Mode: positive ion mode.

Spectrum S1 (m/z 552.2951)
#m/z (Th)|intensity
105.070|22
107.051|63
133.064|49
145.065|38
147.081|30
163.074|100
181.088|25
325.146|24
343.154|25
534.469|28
Low-mass fragments fit 105.070 C8H9+. No formula scored well. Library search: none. Retention time: 9.9 min.

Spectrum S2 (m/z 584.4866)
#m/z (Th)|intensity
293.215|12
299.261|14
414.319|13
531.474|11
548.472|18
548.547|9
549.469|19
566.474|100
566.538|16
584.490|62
Neutral losses: H2O to 566.474. No formula scored well. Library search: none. Retention time: 9.9 min.

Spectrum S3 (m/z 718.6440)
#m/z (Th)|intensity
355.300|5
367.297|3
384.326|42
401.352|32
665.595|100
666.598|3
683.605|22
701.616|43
Neutral losses: NH3 to 701.616, H2O + NH3 to 683.605. Peaks explained: 701.616 C44H81N2O4+, 665.595 C44H77N2O2+, 384.326 C26H42NO+. Likely formula C44H80N2O4 ([M+NH4]+, ion C44H84N3O4+). Estimated probability 0.72. Retention time: 9.9 min.
Chance of each structure for C44H80N2O4 [M+NH4]+: 0.30 CCCCCCC(O)CCCCCCCCCCC(=O)NCc1cccc(CNC(=O)CCCCCCCCCCC(O)CCCCCC)c1; 0.08 CCCCCCC(O)CCCCCCCCCCC(=O)NCc1ccc(CNC(=O)CCCCCCCCCCC(O)CCCCCC)cc1; 0.62 not listed

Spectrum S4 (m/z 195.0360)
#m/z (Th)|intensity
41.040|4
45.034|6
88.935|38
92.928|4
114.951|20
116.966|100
Reads as inorganic or metal-containing ion. Estimated probability 0.80. Retention time: 10.0 min.

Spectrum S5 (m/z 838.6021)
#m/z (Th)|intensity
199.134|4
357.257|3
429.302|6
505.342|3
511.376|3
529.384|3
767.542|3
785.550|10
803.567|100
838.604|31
Neutral losses: H2O + NH3 to 803.567. Likely formula C47H80O11 ([M+NH4]+, ion C47H84NO11+). Estimated probability 0.81. Retention time: 9.9 min.

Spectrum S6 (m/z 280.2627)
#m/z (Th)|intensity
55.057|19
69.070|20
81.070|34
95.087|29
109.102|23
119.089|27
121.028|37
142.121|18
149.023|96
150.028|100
Ion formula probably C18H34NO+. This scan alone may not settle the call. Much of the strong signal is not assigned to this ion. Retention time: 9.9 min.

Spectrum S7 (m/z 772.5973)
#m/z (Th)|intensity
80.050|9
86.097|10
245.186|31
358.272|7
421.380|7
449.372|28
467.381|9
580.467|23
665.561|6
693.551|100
Low-mass fragments fit 86.097 C5H12N+, 80.050 C5H6N+. No formula scored well. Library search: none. Retention time: 9.8 min.

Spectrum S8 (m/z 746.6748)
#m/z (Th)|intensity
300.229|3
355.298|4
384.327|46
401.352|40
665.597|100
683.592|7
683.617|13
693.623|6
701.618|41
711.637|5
Neutral losses: C2H7N to 701.618. Ion formula probably C46H88N3O4+. This ion alone may not settle the call. Estimated probability 0.52. Retention time: 9.9 min.

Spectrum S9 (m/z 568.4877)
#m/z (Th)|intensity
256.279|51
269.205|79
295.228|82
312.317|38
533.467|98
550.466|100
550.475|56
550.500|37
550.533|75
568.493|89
Neutral losses: H2O to 550.475. No formula scored well. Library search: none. Retention time: 9.9 min.

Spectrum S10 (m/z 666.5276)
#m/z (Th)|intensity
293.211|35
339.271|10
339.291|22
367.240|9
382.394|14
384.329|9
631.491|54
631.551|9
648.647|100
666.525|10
Neutral losses: H2O + NH3 to 631.491. Peaks explained: 631.491 C39H67O6+, 339.291 C21H39O3+, 293.211 C18H29O3+. Ion formula probably C39H72NO7+. Retention time: 9.9 min.

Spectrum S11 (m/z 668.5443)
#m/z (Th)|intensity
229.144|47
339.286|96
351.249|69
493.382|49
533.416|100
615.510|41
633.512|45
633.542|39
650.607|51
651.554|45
No formula scored well. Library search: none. Retention time: 9.9 min.

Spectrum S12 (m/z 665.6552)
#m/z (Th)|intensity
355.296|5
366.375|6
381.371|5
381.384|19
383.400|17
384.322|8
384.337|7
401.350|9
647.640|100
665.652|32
Fragment formulas: 383.400 C24H51N2O+, 381.384 C24H49N2O+, 366.375 C24H48NO+, 355.296 C20H39N2O3+. Likely formula C42H84N2O3 ([M+H]+, ion C42H85N2O3+). Retention time: 10.0 min.

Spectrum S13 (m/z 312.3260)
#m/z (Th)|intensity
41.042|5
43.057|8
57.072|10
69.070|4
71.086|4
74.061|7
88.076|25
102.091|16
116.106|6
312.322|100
Low-mass fragments fit 88.076 C4H10NO+, 74.061 C3H8NO+, 71.086 C5H11+, 69.070 C5H9+. No formula scored well. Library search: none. Retention time: 9.8 min.

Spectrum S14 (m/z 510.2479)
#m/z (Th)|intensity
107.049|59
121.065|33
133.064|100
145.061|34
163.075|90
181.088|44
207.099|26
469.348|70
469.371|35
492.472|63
Fragment formulas: 163.075 C10H11O2+, 133.064 C9H9O+. Ion formula probably C29H36NO7+. Retention time: 9.9 min.

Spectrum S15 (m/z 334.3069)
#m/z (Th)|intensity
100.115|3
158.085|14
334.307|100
Composition C20H41NNaO+; not identified further. This ion alone may not settle the call. Retention time: 9.8 min.

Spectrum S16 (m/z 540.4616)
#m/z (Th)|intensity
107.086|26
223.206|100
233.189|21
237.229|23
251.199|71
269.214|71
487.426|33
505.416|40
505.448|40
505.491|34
Fragment formulas: 251.199 C16H27O2+, 223.206 C15H27O+, 107.086 C8H11+. Ion formula probably C32H62NO5+. Estimated probability 0.83. Retention time: 10.0 min.
Chance of each structure for C32H61NO5 [M+H]+: 0.05 2-(7-octadecanoyloxydodecanoylamino)acetic acid, CCCCCCCCCCCCCCCCCC(=O)OC(CCCCC)CCCCCC(=O)NCC(=O)O; 0.04 2-(8-tetradecanoyloxyhexadecanoylamino)acetic acid, CCCCCCCCCCCCCC(=O)OC(CCCCCCCC)CCCCCCC(=O)NCC(=O)O; 0.03 2-(8-pentadecanoyloxypentadecanoylamino)acetic acid, CCCCCCCCCCCCCCC(=O)OC(CCCCCCC)CCCCCCC(=O)NCC(=O)O; 0.88 not listed

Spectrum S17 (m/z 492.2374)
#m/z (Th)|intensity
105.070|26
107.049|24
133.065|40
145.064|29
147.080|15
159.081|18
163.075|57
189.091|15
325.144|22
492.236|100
Fragments: 163.075 C10H11O2+, 133.065 C9H9O+. Likely formula C29H30O6 ([M+NH4]+, ion C29H34NO6+). Estimated probability 0.94. Retention time: 9.9 min.
Chance of each structure for C29H30O6 [M+NH4]+: 0.09 c1ccc(OCC2CO2)c(Cc2cccc(Cc3ccccc3OCC3CO3)c2OCC2CO2)c1; 0.06 CC(c1ccc(OCC2CO2)cc1)(c1ccc(OCC2CO2)cc1)c1ccc(OCC2CO2)cc1; 0.04 c1cc(OCC2CO2)ccc1Cc1ccc(Cc2ccc(OCC3CO3)cc2)c(OCC2CO2)c1; 0.81 not listed

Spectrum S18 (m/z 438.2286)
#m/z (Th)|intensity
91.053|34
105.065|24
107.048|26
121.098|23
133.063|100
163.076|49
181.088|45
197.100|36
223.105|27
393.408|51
Ion formula probably C26H32NO5+. This scan alone may not settle the call. Retention time: 9.9 min.

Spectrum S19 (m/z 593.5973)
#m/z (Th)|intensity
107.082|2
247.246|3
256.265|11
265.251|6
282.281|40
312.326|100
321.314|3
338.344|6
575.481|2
Candidate ion formulas, none certain: C38H77N2O2+, score 0.69. If right, neutral C38H76N2O2, [M+H]+. Assuming C38H77N2O2+: fragments: 312.326 C20H42NO+, 282.281 C18H36NO+. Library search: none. Retention time: 9.8 min.

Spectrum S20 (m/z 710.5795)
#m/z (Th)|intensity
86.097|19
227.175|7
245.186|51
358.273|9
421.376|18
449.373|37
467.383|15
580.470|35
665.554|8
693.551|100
Neutral losses: NH3 to 693.551. Assigned ions: 693.551 C39H73N4O6+, 449.373 C27H49N2O3+, 245.186 C12H25N2O3+. Ion formula probably C39H76N5O6+. Estimated probability 0.65. Retention time: 9.9 min.

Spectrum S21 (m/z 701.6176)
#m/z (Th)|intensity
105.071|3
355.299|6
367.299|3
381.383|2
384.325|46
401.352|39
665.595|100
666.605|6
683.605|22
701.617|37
Neutral losses: H2O to 683.605, 2 H2O to 665.595. Assigned ions: 665.595 C44H77N2O2+, 384.325 C26H42NO+. Tentatively CCCCCCC(O)CCCCCCCCCCC(=O)NCc1cccc(CNC(=O)CCCCCCCCCCC(O)CCCCCC)c1 or a related isomer (C44H80N2O4, [M+H]+). Estimated probability 0.55. Retention time: 9.9 min.
Chance of each structure for C44H80N2O4 [M+H]+: 0.55 CCCCCCC(O)CCCCCCCCCCC(=O)NCc1cccc(CNC(=O)CCCCCCCCCCC(O)CCCCCC)c1; 0.05 CCCCCCC(O)CCCCCCCCCCC(=O)NCc1ccc(CNC(=O)CCCCCCCCCCC(O)CCCCCC)cc1; 0.40 not listed

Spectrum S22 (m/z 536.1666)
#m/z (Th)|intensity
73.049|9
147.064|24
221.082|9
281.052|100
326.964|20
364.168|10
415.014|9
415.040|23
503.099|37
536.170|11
Reads as siloxane background ion. Estimated probability 0.95. Retention time: 10.0 min.

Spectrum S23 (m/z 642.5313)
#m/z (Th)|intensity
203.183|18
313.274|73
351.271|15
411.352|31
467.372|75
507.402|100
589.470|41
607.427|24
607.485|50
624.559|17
Fragments: 467.372 C28H51O5+, 313.274 C19H37O3+. Ion formula probably C37H72NO7+. Retention time: 9.9 min.

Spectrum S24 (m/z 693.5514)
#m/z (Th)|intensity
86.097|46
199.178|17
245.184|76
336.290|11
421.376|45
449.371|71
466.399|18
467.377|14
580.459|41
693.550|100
Fragment formulas: 580.459 C34H62NO6+, 449.371 C22H49N4O5+, 86.097 C5H12N+. Ion formula probably C39H73N4O6+. Estimated probability 0.68. Retention time: 9.9 min.

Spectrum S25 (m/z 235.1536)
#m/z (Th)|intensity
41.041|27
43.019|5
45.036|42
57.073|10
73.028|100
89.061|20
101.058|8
Likely formula C11H22O5 ([M+H]+, ion C11H23O5+). Likely class: Carboxylic acids and derivatives. This scan alone may not settle the call. Estimated probability 0.91. Retention time: 9.9 min.
Chance of each structure for C11H22O5 [M+H]+: 0.43 2-[2-(2-butoxyethoxy)ethoxy]ethyl formate, CCCCOCCOCCOCCOC=O; 0.57 not listed

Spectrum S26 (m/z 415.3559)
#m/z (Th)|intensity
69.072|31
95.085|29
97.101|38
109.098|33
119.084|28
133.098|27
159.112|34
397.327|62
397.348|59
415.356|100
Neutral losses: H2O to 397.348. Main product ions: 397.348 C28H45O+, 97.101 C7H13+. Composition C28H47O2+; not identified further. Retention time: 9.9 min.

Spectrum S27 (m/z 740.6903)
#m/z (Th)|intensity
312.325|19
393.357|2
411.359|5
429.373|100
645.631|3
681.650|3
Candidate ion formulas, none certain: C49H90NO3+, score 0.84. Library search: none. Retention time: 9.8 min.

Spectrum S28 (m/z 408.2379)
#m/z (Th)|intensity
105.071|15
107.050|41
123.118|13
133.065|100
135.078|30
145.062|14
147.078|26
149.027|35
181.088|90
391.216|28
Ion formula probably C22H34NO6+. This ion alone may not settle the call. Estimated probability 0.84. Retention time: 9.9 min.

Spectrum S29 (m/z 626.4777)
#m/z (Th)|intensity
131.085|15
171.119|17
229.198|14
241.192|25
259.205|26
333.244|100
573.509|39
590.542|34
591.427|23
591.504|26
Main product ions: 333.244 C21H33O3+, 259.205 C18H27O+. Ion formula probably C39H64NO5+. Retention time: 9.9 min.

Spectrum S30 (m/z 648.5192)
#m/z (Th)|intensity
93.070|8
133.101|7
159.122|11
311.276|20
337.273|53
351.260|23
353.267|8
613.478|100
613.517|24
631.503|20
Main product ions: 337.273 C21H37O3+, 133.101 C10H13+, 93.070 C7H9+. Ion formula probably C39H70NO6+. Retention time: 9.9 min.

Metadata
Mass spectrometer: TripleTOF 5600
Study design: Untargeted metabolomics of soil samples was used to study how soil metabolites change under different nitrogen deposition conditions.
Method: positive mode, TripleTOF 5600
Run type: pooled QC
Data set: Nitrogen deposition soil samples
